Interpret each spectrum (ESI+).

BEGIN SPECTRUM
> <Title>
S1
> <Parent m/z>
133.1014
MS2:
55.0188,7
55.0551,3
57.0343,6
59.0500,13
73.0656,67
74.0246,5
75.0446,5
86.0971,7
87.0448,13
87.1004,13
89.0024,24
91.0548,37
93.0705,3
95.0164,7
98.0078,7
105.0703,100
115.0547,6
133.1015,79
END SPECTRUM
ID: Ion C10H13+, likely [M+H-H2O]+ of C10H14O; structure open. A better scan would help confirm this. tR 15.7 min.
Peak formulas, by exact mass: m/z 91.0548 C7H7+; m/z 105.0703 C8H9+; m/z 133.1015 C10H13+ (precursor)

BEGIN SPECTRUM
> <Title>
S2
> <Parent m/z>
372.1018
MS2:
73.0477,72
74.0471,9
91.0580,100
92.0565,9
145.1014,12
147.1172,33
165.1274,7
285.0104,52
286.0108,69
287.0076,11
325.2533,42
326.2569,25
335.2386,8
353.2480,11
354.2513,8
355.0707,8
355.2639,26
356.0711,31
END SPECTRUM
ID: Likely metal adduct ion. A better scan would help confirm this. tR 15.7 min.

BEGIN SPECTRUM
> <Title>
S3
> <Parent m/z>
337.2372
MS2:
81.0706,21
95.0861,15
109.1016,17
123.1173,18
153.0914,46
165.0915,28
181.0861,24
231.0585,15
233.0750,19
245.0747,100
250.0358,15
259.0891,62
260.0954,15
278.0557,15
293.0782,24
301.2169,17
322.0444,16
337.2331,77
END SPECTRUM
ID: Ion C20H33O4+, likely [M+H]+ of C20H32O4; structure open. tR 15.7 min.

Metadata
Sample origin: Mus musculus
Acquired on: Q-Exactive
Study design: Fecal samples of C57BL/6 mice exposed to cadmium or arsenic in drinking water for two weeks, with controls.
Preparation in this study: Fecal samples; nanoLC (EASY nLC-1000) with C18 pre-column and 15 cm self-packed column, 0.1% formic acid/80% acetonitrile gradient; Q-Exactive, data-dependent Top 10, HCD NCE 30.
Run details: material: feces; strain: C57BL/6; method: nanoLC Q-Exactive positive DDA; time: 2 weeks exposure; medium: drinking water
Title: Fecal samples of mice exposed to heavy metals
